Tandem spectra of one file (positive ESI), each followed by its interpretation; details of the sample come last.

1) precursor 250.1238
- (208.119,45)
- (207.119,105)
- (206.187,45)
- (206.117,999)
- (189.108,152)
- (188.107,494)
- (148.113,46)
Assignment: Probably not a sample metabolite as such: calcium adduct ion, CaC13H22O2+. Confidence 0.56. It comes off at 173 s.

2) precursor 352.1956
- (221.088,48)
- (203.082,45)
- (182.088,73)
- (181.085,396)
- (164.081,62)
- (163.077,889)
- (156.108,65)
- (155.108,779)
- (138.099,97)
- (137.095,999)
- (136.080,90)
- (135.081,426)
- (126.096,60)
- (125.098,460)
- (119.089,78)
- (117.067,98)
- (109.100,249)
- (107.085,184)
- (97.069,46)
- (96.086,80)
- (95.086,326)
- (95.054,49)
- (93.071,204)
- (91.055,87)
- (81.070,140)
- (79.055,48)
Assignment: C15H30NO8+; most likely C15H26O8 as [M+NH4]+. No structure assigned. Confidence 0.74. It comes off at 860 s.
Peaks:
  79.055 = C6H7+
  81.070 = C6H9+
  91.055 = C7H7+
  93.071 = C7H9+
  95.086 = C7H11+
  107.085 = C8H11+
  109.100 = C8H13+
  125.098 = C8H13O+
  135.081 = C9H11O+
  137.095 = C9H13O+
  155.108 = C9H15O2+
  163.077 = C10H11O2+
  181.085 = C10H13O3+

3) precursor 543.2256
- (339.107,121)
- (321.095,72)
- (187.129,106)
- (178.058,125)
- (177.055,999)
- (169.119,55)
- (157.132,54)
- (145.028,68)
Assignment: Tentative composition C28H35N2O9+. Confidence 0.57. It comes off at 465 s.
Peaks:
  145.028 = C9H5O2+
  157.132 = C8H17N2O+
  177.055 = C10H9O3+
  339.107 = C16H19O8+

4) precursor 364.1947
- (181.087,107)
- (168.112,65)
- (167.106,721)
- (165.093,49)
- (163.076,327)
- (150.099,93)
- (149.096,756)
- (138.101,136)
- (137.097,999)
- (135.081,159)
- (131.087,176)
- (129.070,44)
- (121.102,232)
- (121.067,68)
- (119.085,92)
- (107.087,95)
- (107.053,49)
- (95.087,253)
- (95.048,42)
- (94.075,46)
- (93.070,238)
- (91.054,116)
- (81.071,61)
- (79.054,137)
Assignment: C16H30NO8+; most likely C16H26O8 as [M+NH4]+. No structure assigned. Confidence 0.88. It comes off at 907 s.
Peaks:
  79.054 = C6H7+
  81.071 = C6H9+
  91.054 = C7H7+
  93.070 = C7H9+
  95.048 = C6H7O+
  95.087 = C7H11+
  107.087 = C8H11+
  119.085 = C9H11+
  121.102 = C9H13+
  129.070 = C10H9+
  131.087 = C10H11+
  135.081 = C9H11O+
  137.097 = C9H13O+
  149.096 = C10H13O+
  163.076 = C10H11O2+
  165.093 = C10H13O2+
  167.106 = C10H15O2+
  181.087 = C10H13O3+

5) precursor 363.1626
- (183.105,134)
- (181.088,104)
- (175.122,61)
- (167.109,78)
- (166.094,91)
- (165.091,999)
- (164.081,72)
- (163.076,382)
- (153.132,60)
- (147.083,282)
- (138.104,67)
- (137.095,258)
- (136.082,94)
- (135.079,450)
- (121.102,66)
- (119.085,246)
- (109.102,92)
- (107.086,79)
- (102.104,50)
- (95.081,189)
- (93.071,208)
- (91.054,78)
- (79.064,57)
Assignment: Tentative composition C16H27O9+. This ion alone may not settle the call. Confidence 0.78. It comes off at 841 s.
Peaks:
  91.054 = C7H7+
  93.071 = C7H9+
  107.086 = C8H11+
  109.102 = C8H13+
  119.085 = C9H11+
  121.102 = C9H13+
  135.079 = C9H11O+
  137.095 = C9H13O+
  163.076 = C10H11O2+
  165.091 = C10H13O2+

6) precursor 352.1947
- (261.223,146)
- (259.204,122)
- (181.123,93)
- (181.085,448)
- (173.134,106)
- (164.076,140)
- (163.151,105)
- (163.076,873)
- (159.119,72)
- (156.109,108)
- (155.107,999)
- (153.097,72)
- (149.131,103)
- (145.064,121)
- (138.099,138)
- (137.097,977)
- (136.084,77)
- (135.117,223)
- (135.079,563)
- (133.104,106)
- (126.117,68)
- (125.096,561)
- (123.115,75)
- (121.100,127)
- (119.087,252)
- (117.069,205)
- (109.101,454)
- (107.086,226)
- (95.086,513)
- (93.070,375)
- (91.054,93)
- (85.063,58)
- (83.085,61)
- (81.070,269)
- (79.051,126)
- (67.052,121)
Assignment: C15H30NO8+; most likely C15H26O8 as [M+NH4]+. No structure assigned. Confidence 0.73. It comes off at 830 s.
Peaks:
  67.052 = C5H7+
  81.070 = C6H9+
  83.085 = C6H11+
  85.063 = C5H9O+
  91.054 = C7H7+
  93.070 = C7H9+
  95.086 = C7H11+
  107.086 = C8H11+
  109.101 = C8H13+
  117.069 = C9H9+
  119.087 = C9H11+
  121.100 = C9H13+
  123.115 = C9H15+
  125.096 = C8H13O+
  135.079 = C9H11O+
  135.117 = C10H15+
  137.097 = C9H13O+
  145.064 = C10H9O+
  149.131 = C11H17+
  155.107 = C9H15O2+
  163.076 = C10H11O2+
  173.134 = C13H17+
  181.085 = C10H13O3+
  181.123 = C11H17O2+

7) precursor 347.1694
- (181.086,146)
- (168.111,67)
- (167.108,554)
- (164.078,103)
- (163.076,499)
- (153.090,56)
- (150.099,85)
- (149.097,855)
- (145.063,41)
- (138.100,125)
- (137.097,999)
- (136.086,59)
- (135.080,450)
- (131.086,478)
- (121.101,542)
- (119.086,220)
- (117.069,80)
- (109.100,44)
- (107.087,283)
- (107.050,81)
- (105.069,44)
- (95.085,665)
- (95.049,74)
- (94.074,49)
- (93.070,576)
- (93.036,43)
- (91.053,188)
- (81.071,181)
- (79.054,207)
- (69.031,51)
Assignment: C16H27O8+; most likely C16H26O8 as [M+H]+. No structure assigned. Confidence 0.77. It comes off at 910 s.
Peaks:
  79.054 = C6H7+
  81.071 = C6H9+
  91.053 = C7H7+
  93.070 = C7H9+
  95.049 = C6H7O+
  95.085 = C7H11+
  105.069 = C8H9+
  107.050 = C7H7O+
  107.087 = C8H11+
  109.100 = C8H13+
  117.069 = C9H9+
  119.086 = C9H11+
  121.101 = C9H13+
  131.086 = C10H11+
  135.080 = C9H11O+
  137.097 = C9H13O+
  145.063 = C10H9O+
  149.097 = C10H13O+
  153.090 = C9H13O2+
  163.076 = C10H11O2+
  167.108 = C10H15O2+
  181.086 = C10H13O3+

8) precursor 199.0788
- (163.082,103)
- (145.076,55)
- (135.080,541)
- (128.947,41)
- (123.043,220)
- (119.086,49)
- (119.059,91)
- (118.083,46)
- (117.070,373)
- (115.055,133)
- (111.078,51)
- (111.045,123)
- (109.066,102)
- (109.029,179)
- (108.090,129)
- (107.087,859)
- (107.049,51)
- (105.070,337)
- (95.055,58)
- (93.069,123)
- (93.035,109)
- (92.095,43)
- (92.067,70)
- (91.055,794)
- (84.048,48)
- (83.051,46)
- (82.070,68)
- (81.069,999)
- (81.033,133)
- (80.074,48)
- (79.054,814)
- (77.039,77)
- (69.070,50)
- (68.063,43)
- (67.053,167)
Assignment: Tentative composition C10H15O2S+. Confidence 0.57. It comes off at 306 s.
Peaks:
  67.053 = C5H7+
  69.070 = C5H9+
  77.039 = C6H5+
  79.054 = C6H7+
  81.033 = C5H5O+
  81.069 = C6H9+
  91.055 = C7H7+
  93.035 = C3H9OS+
  93.069 = C7H9+
  105.070 = C8H9+ (loss of C2H6O2S)
  107.049 = C7H7O+ (loss of C3H8OS)
  107.087 = C8H11+ (loss of C2H4O2S)
  109.029 = C6H5O2+ (loss of C4H10S)
  109.066 = C7H9O+ (loss of C3H6OS)
  111.045 = C6H7O2+ (loss of C4H8S)
  115.055 = C9H7+ (loss of CH8O2S)
  117.070 = C9H9+ (loss of CH6O2S)
  119.086 = C9H11+ (loss of CH4O2S)
  123.043 = C7H7O2+ (loss of C3H8S)
  135.080 = C9H11O+ (loss of CH4OS)

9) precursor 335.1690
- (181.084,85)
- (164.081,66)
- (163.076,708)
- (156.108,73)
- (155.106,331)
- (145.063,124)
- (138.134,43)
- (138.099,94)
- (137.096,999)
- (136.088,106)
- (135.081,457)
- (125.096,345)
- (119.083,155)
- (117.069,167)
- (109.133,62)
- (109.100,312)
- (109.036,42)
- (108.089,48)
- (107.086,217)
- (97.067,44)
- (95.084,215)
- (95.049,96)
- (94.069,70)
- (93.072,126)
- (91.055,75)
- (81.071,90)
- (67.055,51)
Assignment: Tentative composition C15H27O8+. This ion alone may not settle the call. Confidence 0.79. It comes off at 858 s.
Peaks:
  67.055 = C5H7+
  81.071 = C6H9+
  91.055 = C7H7+
  95.049 = C6H7O+
  95.084 = C7H11+
  97.067 = C6H9O+
  107.086 = C8H11+
  109.100 = C8H13+
  117.069 = C9H9+
  125.096 = C8H13O+
  135.081 = C9H11O+
  137.096 = C9H13O+
  155.106 = C9H15O2+
  163.076 = C10H11O2+
  181.084 = C10H13O3+

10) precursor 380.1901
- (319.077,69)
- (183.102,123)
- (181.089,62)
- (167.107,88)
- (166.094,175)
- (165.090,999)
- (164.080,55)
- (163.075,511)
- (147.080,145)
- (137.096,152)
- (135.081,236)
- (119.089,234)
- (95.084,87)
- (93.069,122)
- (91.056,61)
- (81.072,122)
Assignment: Tentatively CC1=C(COC2OC(CO)C(O)C(O)C2O)C(C(CO)C(=O)O)CC1 or a related isomer (C16H26O9, [M+NH4]+). Confidence 0.68. It comes off at 841 s.
Candidates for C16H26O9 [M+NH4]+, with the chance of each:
  CC1=C(COC2OC(CO)C(O)C(O)C2O)C(C(CO)C(=O)O)CC1, p=0.68
  none of these, p=0.32
Peaks:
  91.056 = C7H7+
  93.069 = C7H9+
  95.084 = C7H11+
  135.081 = C9H11O+
  137.096 = C9H13O+
  147.080 = C10H11O+
  163.075 = C10H11O2+
  165.090 = C10H13O2+
  167.107 = C10H15O2+
  183.102 = C10H15O3+

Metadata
Species: Eremophila arachnoides
Instrument: micrOTOF-Q II
Setting: eremean
Phylogenetic clade: h3
Material: leaf extract
Dataset: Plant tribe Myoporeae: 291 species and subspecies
